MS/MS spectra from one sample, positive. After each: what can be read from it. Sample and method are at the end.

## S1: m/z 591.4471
1. MZ=227.2017; int=100; id=C14H27O2+
2. MZ=171.1392; int=91; id=C10H19O2+
3. MZ=311.2949; int=23; id=C20H39O2+
4. MZ=228.2046; int=12
5. MZ=172.1422; int=8
6. MZ=199.1698; int=5; id=C12H23O2+
7. MZ=312.2989; int=4
Annotation: [M+H]+ of C32H62O9; probably CCCCCCCCCCCC(=O)OCCOCCOCCOCCOCCOCCOC(=O)CCCCCCC or a near isomer. It comes off at 425 s.
Ranked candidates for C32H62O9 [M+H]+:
  CCCCCCCCCCCC(=O)OCCOCCOCCOCCOCCOCCOC(=O)CCCCCCC, p=0.73
  CCCCCCCCCCCC(=O)OCCOCCOCCOCCOCCOCCOC(=O)C(CC)CCCC, p=0.03
  other, p=0.24

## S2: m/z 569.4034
1. MZ=569.4030; int=100; id=precursor
2. MZ=311.2973; int=2; id=C20H39O2+
3. MZ=425.2926; int=1
4. MZ=227.2026; int=1; id=C14H27O2+
Annotation: Tentatively CCCCCCCCCCCC(=O)OCCOCCOCCOCCOCCOC(=O)CCCCCCC or a related isomer (C30H58O8, [M+Na]+). Likely class: Glycerolipids. Another ion of the same compound would help confirm this. It comes off at 430 s.

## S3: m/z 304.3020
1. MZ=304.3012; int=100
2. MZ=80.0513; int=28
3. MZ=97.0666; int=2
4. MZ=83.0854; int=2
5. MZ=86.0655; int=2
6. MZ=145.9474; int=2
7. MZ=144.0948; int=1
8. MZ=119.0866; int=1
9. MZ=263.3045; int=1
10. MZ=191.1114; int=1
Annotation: Ion formula C21H38N+; adduct and structure open. A better scan would help confirm this. It comes off at 435 s.

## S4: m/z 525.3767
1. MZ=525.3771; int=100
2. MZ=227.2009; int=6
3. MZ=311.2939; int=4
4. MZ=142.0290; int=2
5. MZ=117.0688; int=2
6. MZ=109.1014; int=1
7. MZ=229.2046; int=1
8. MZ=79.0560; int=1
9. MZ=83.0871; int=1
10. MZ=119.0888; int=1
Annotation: Ion formula C28H54NaO7+; adduct and structure open. Another ion of the same compound would help confirm this. It comes off at 440 s.

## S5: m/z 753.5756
1. MZ=339.3272; int=100; id=C22H43O2+
2. MZ=171.1392; int=26; id=C10H19O2+
3. MZ=255.2326; int=26; id=C16H31O2+
4. MZ=340.3315; int=22
5. MZ=227.2015; int=17; id=C14H27O2+
6. MZ=199.1710; int=14; id=C12H23O2+
7. MZ=143.1086; int=9; id=C8H15O2+
8. MZ=133.0869; int=9; id=C6H13O3+
9. MZ=283.2639; int=8; id=C18H35O2+
10. MZ=89.0599; int=6; id=C4H9O2+
Annotation: Tentative composition C40H81O12+. Another ion of the same compound would help confirm this. It comes off at 445 s.

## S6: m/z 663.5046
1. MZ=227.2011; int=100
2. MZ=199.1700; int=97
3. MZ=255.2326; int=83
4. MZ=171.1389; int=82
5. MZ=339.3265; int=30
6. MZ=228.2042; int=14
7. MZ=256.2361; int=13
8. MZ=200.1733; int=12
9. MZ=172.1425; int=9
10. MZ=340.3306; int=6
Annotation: Formula candidates: C36H71O10+ 0.69. Top candidate: [M+H]+ of C36H70O10. Under C36H71O10+: fragments: 339.3265 C22H43O2+, 255.2326 C16H31O2+, 227.2011 C14H27O2+, 199.1700 C12H23O2+, 171.1389 C10H19O2+. It comes off at 451 s.

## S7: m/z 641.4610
1. MZ=641.4609; int=100; id=precursor
2. MZ=339.3269; int=5; id=C22H43O2+
3. MZ=227.2025; int=2; id=C14H27O2+
4. MZ=340.3311; int=1
5. MZ=441.2839; int=1; id=C22H42NaO7+
6. MZ=639.4432; int=1
7. MZ=199.1719; int=1
8. MZ=311.2968; int=1; id=C20H39O2+
9. MZ=469.3160; int=1; id=C24H46NaO7+
Annotation: Tentatively CCCCCCCCCCCC(=O)OCCOCCOCCOCCOCCOCCOC(=O)CCCCCCCCC or a related isomer (C34H66O9, [M+Na]+). It comes off at 454 s.
Ranked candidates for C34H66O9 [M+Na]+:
  CCCCCCCCCCCC(=O)OCCOCCOCCOCCOCCOCCOC(=O)CCCCCCCCC, p=0.62
  other, p=0.38

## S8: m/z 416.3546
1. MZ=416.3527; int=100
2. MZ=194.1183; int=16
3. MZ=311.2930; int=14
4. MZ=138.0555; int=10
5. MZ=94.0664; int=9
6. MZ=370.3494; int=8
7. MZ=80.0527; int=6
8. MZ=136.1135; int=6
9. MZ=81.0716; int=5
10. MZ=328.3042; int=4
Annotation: Tentative composition C27H46NO2+. It comes off at 460 s.

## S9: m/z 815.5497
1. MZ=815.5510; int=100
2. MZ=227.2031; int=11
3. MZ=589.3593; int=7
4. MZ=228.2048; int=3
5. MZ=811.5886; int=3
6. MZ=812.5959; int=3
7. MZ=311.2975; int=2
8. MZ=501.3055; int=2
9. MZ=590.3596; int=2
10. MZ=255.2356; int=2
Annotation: Not annotated. It comes off at 464 s.

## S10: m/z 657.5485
1. MZ=357.2805; int=100; id=C24H37O2+
2. MZ=358.2845; int=25
3. MZ=283.2633; int=22
4. MZ=655.4780; int=21
5. MZ=261.1894; int=7
6. MZ=201.1648; int=7; id=C15H21+
7. MZ=121.1047; int=6
8. MZ=175.1479; int=6
9. MZ=133.1029; int=6; id=C10H13+
10. MZ=147.1185; int=6; id=C11H15+
Annotation: Tentative composition C42H73O5+. Another ion of the same compound would help confirm this. It comes off at 469 s.

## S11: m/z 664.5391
1. MZ=227.2021; int=100; id=C14H27O2+
2. MZ=228.2064; int=16
3. MZ=664.5374; int=14; id=precursor
4. MZ=255.2339; int=11; id=C16H31O2+
5. MZ=283.2632; int=10
6. MZ=199.1710; int=10; id=C12H23O2+
7. MZ=171.1398; int=9; id=C10H19O2+
Annotation: Tentatively CCCCCCCCCCCCCCCC(=O)OCCOCCOCCOCCOCCOCCOC(=O)CCCCCCC or a related isomer (C36H70O9, [M+NH4]+). It comes off at 487 s.
Ranked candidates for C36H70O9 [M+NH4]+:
  CCCCCCCCCCCCCCCC(=O)OCCOCCOCCOCCOCCOCCOC(=O)CCCCCCC, p=0.26
  CCCCCCCCCCCC(=O)OCCOCCOCCOCCOCCOCCOC(=O)CCCCCCCCCCC, p=0.26
  CCCCCCCCCCCCCC(=O)OCCOCCOCCOCCOCCOCCOC(=O)CCCCCCCCC (in silico), p=0.04
  other, p=0.44

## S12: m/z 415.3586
1. MZ=151.0768; int=100; id=C9H11O2+
2. MZ=177.0928; int=27; id=C11H13O2+
3. MZ=191.1102; int=14
4. MZ=415.3533; int=11
5. MZ=413.3780; int=10
6. MZ=205.1234; int=10; id=C13H17O2+
7. MZ=152.0795; int=8
8. MZ=192.1124; int=4
9. MZ=119.0876; int=4
10. MZ=175.0796; int=3
Annotation: Tentative composition C28H47O2+. A better scan would help confirm this. It comes off at 498 s.
Ranked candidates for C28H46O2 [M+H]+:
  CC(C)=CCCC(C)CCCC(C)CCCC1(C)CCc2cc(O)c(C)c(C)c2O1, p=0.12
  CC(=CCCC1(C)CCc2cc(O)c(C)c(C)c2O1)CCCC(C)CCCC(C)C, p=0.11
  CC(=CCCC(C)CCCC1(C)CCc2cc(O)c(C)c(C)c2O1)CCCC(C)C, p=0.10
  CC(=CCCC(C)CCCC1(C)CCc2c(C)c(O)cc(C)c2O1)CCCC(C)C, p=0.08
  CC(=CCCC1(C)CCc2c(C)c(O)cc(C)c2O1)CCCC(C)CCCC(C)C, p=0.08
  other, p=0.51

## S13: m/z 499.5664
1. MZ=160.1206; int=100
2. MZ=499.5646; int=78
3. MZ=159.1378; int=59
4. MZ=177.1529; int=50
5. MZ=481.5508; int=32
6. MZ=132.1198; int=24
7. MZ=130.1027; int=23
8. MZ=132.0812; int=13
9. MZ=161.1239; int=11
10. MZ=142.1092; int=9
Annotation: Fragments with one fitting formula: 142.1092 C5H12N5+, 132.0812 C9H10N+. It comes off at 513 s.

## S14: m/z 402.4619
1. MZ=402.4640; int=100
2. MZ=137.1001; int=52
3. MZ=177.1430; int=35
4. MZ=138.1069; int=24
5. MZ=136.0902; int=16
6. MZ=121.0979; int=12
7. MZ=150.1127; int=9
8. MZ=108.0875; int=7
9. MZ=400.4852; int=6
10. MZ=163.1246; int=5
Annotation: Fragments with one fitting formula: 150.1127 C6H16NO3+, 121.0979 C4H13N2O2+. It comes off at 515 s.

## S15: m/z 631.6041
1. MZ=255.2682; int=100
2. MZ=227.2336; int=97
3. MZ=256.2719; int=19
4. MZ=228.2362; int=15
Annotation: Tentative composition C42H79O3+. Another ion of the same compound would help confirm this. Much of the strong signal is not assigned to this ion. It comes off at 519 s.

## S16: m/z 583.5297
1. MZ=255.2324; int=100; id=C16H31O2+
2. MZ=283.2618; int=78
3. MZ=265.2540; int=65; id=C18H33O+
4. MZ=227.2009; int=56; id=C14H27O2+
5. MZ=299.2607; int=45; id=C18H35O3+
6. MZ=266.2584; int=23
7. MZ=300.2568; int=18
8. MZ=107.0888; int=17
9. MZ=123.1188; int=17
10. MZ=564.5574; int=16
Annotation: Tentative composition C36H71O5+. It comes off at 525 s.
Ranked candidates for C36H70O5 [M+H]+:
  2-(2-hexadecanoyloxyethoxy)ethyl hexadecanoate, CCCCCCCCCCCCCCCC(=O)OCCOCCOC(=O)CCCCCCCCCCCCCCC, p=0.15
  other, p=0.85

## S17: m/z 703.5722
1. MZ=283.2643; int=100; id=C18H35O2+
2. MZ=227.2016; int=100; id=C14H27O2+
3. MZ=255.2333; int=92; id=C16H31O2+
4. MZ=284.2677; int=17
5. MZ=256.2365; int=16
6. MZ=228.2054; int=12
Annotation: [M+H]+ of C40H78O9; probably CCCCCCCCCCCCCCCC(=O)OCCOCCOCCOCCOCCOCCOC(=O)CCCCCCCCCCC or a near isomer. It comes off at 541 s.

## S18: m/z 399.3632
1. MZ=399.3629; int=100; id=precursor
2. MZ=109.0657; int=25; id=C7H9O+
3. MZ=97.0658; int=20; id=C6H9O+
4. MZ=123.0820; int=4; id=C8H11O+
5. MZ=381.3534; int=4; id=C28H45+ loss of H2O
6. MZ=81.0714; int=3; id=C6H9+
7. MZ=95.0887; int=2
8. MZ=397.3823; int=2
9. MZ=110.0692; int=2
10. MZ=145.1010; int=2
Annotation: [M+H]+ of C28H46O; best candidate, uncertain: campest-4-en-3-one, CC(C)C(C)CCC(C)C1CCC2C3CCC4=CC(=O)CCC4(C)C3CCC12C. Likely class: Steroids and steroid derivatives. It comes off at 545 s.
Ranked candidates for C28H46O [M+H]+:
  campest-4-en-3-one, CC(C)C(C)CCC(C)C1CCC2C3CCC4=CC(=O)CCC4(C)C3CCC12C, p=0.68
  CCC(C)CCCC(C)C1CCC2C3CCC4=CC(=O)CCC4(C)C3CCC12C, p=0.03
  other, p=0.29

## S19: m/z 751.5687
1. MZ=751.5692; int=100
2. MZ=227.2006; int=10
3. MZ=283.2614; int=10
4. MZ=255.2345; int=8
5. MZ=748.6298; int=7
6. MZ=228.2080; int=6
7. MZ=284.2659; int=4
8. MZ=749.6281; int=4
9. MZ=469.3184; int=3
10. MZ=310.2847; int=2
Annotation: No confident match or formula. It comes off at 545 s.

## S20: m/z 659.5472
1. MZ=227.2017; int=100; id=C14H27O2+
2. MZ=283.2642; int=82; id=C18H35O2+
3. MZ=255.2331; int=61; id=C16H31O2+
4. MZ=284.2674; int=19
5. MZ=228.2044; int=14
6. MZ=256.2350; int=11
Annotation: [M+H]+ of C38H74O8; probably CCCCCCCCCCCCCCCC(=O)OCCOCCOCCOCCOCCOC(=O)CCCCCCCCCCC or a near isomer. It comes off at 548 s.

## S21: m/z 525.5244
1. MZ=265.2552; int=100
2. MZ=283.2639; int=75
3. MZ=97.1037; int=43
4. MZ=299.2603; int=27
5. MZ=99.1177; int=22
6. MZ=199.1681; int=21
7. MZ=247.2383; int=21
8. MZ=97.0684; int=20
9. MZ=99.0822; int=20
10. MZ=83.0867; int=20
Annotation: Fragments with one fitting formula: 99.1177 C7H15+, 83.0867 C6H11+. It comes off at 553 s.

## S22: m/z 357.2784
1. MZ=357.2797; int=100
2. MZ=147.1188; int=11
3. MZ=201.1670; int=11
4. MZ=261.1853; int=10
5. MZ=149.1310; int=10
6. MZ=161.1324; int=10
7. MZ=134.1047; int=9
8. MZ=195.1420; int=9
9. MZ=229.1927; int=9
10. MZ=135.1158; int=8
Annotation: Tentative composition C24H37O2+. A better scan would help confirm this. It comes off at 553 s.

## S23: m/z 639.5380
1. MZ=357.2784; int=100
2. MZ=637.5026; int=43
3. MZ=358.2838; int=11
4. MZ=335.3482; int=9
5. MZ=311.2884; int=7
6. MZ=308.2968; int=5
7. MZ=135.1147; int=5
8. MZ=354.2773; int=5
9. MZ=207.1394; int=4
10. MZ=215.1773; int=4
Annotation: Tentative composition C42H71O4+. It comes off at 555 s.

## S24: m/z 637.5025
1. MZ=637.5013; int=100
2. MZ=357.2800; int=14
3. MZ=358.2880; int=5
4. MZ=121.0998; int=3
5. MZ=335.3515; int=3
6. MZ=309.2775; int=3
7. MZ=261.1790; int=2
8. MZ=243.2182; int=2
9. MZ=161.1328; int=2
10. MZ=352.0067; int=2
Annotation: Fragments with one fitting formula: 161.1328 C12H17+. It comes off at 557 s.

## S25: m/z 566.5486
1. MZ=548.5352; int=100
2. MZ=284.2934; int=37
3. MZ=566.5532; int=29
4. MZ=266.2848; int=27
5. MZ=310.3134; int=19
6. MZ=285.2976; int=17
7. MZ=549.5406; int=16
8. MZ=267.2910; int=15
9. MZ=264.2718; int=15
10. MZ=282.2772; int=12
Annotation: Ion formula C36H72NO3+; adduct and structure open. A better scan would help confirm this. It comes off at 560 s.

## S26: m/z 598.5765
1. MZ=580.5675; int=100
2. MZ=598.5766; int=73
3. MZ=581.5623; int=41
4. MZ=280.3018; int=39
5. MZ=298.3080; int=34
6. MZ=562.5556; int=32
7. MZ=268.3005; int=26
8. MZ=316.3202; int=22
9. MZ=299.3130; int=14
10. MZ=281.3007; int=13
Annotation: Mass differences fit H2O to 580.5675, 2 H2O to 562.5556. It comes off at 562 s.

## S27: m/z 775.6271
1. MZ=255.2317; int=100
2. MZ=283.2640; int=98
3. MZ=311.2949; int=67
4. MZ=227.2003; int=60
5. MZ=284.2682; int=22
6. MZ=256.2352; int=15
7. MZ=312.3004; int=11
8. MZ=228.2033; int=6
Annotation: Tentative composition C44H87O10+. Another ion of the same compound would help confirm this. It comes off at 562 s.

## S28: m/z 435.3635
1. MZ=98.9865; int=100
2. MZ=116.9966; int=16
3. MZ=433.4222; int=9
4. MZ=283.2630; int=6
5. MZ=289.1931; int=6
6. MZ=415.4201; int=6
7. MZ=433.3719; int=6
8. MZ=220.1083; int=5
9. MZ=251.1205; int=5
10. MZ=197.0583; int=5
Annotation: Ion formula C24H52O4P+; adduct and structure open. A better scan would help confirm this. Much of the strong signal is not assigned to this ion. It comes off at 597 s.

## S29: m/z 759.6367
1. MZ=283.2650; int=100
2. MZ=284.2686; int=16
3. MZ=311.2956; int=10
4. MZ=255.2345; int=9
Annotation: Formula candidates: C43H88N2O6P+ 0.13. It comes off at 601 s.

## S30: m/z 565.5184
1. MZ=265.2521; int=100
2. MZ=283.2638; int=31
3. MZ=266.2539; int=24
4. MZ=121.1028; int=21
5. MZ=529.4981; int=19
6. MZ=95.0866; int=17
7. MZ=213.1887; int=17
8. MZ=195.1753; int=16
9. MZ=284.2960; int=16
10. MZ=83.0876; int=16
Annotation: Ion formula C36H69O4+; adduct and structure open. A better scan would help confirm this. It comes off at 602 s.

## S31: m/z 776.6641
1. MZ=283.2643; int=100; id=C18H35O2+
2. MZ=284.2676; int=29
3. MZ=776.6597; int=17; id=precursor
4. MZ=311.2969; int=15; id=C20H39O2+
5. MZ=255.2327; int=14; id=C16H31O2+
6. MZ=312.2994; int=7
7. MZ=256.2356; int=4
Annotation: Tentative composition C44H90NO9+. It comes off at 603 s.
Ranked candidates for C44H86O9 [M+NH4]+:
  CCCCCCCCCCCCCCCC(=O)OCCOCCOCCOCCOCCOCCOC(=O)CCCCCCCCCCCCCCC, p=0.45
  other, p=0.55

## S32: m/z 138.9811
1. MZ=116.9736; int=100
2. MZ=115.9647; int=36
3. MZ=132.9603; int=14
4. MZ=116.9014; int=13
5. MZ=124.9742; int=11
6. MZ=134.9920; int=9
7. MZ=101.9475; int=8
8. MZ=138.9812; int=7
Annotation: Reads as inorganic or metal-containing ion. It comes off at 614 s.

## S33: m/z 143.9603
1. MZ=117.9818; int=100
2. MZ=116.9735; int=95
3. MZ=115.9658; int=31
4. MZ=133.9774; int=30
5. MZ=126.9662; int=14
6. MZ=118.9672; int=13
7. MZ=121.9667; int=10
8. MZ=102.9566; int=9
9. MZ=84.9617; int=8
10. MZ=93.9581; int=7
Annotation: Reads as inorganic or metal-containing ion. It comes off at 616 s.

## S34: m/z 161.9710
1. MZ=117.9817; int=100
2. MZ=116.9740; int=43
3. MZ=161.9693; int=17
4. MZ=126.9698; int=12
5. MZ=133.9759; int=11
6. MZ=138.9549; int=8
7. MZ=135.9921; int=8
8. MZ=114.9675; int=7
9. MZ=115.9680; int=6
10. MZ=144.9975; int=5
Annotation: Reads as inorganic or metal-containing ion. It comes off at 617 s.

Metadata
Source: Homo sapiens
MS platform: maXis
Extract: 90% ethanol-water
Material: feces (swab extract)
Data set: AMG Veg 500 09222016
Keywords: fecal, American Gut, plant eaters
